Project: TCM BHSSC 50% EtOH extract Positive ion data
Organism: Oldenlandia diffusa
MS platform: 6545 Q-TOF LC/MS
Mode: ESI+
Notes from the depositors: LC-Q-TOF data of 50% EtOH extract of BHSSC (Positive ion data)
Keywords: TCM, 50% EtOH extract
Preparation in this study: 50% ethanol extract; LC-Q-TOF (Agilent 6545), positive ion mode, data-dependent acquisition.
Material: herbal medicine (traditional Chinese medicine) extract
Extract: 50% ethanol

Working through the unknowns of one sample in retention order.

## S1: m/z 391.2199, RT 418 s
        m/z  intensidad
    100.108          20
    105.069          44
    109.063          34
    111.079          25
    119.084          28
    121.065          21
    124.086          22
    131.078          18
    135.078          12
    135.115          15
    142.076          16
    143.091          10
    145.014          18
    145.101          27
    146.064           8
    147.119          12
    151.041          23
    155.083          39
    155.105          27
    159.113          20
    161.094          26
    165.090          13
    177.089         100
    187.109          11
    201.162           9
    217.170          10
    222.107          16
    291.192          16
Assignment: By mass alone: 145.101 C11H13+, 143.091 C5H11N4O+, 105.069 C8H9+.

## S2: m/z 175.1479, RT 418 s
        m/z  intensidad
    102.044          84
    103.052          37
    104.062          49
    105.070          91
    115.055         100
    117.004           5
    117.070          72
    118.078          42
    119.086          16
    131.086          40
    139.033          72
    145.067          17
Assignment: Ion formula C13H19+; adduct and structure open. Some main peaks are unassigned, so the spectrum may be mixed.

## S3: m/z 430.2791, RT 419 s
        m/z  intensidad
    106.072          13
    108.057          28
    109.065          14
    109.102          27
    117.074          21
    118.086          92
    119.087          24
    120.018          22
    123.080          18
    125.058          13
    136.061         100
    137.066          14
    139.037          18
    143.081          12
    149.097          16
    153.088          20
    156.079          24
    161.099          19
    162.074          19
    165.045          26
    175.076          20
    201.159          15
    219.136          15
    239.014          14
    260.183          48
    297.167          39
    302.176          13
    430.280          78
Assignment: By mass alone: 149.097 C10H13O+, 118.086 C5H12NO2+, 109.102 C8H13+.

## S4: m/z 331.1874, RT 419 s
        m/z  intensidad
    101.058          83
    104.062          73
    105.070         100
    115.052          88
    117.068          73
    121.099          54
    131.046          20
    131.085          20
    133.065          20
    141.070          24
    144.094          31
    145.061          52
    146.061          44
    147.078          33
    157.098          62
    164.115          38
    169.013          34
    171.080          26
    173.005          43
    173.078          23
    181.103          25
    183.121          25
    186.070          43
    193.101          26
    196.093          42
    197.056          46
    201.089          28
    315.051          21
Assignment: By mass alone: 141.070 C11H9+, 105.070 C8H9+.

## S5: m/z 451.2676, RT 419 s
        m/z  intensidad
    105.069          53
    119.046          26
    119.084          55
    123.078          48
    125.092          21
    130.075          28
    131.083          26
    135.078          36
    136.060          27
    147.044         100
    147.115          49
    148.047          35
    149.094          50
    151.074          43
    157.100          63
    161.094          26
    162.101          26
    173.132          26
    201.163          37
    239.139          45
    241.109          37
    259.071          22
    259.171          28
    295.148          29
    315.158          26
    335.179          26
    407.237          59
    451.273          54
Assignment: By mass alone: 173.132 C13H17+, 157.100 C12H13+.

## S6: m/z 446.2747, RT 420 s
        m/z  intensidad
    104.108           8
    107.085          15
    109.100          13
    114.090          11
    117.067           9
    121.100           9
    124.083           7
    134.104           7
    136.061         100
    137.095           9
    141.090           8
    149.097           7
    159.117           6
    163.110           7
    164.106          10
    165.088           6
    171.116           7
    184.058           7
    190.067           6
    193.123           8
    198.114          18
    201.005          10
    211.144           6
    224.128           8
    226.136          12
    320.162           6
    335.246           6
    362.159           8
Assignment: Ion formula probably C22H40NO8+. This spectrum alone may not be enough to confirm it. Estimated probability 0.60.
Peaks:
- 107.085: C8H11+
- 109.100: C8H13+
- 137.095: C9H13O+
- 141.090: C8H13O2+
- 159.117: C12H15+
- 163.110: C11H15O+
- 164.106: C10H14NO+
- 171.116: C13H15+
- 193.123: C12H17O2+
- 224.128: C12H18NO3+

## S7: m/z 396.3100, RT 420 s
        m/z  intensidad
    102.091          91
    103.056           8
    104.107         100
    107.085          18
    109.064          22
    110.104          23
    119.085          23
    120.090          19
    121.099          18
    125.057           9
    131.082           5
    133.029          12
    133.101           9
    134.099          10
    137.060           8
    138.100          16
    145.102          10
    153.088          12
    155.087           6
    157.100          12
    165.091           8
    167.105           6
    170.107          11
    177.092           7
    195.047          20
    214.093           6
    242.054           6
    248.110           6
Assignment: Ion formula probably C23H42NO4+. Estimated probability 0.85.
Peaks:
- 102.091: C5H12NO+
- 104.107: C5H14NO+
- 107.085: C8H11+
- 109.064: C7H9O+
- 119.085: C9H11+
- 133.029: C8H5O2+
- 137.060: C8H9O2+
- 145.102: C11H13+
- 157.100: C12H13+
- 165.091: C10H13O2+
- 167.105: C10H15O2+

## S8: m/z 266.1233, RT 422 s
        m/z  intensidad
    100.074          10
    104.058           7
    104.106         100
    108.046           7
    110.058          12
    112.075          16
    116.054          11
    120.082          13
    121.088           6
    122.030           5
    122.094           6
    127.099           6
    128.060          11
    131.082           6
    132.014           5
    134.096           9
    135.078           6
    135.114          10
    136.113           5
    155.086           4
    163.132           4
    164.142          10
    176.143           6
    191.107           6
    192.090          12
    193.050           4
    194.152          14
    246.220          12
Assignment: By mass alone: 136.113 C9H14N+, 104.106 C5H14NO+.
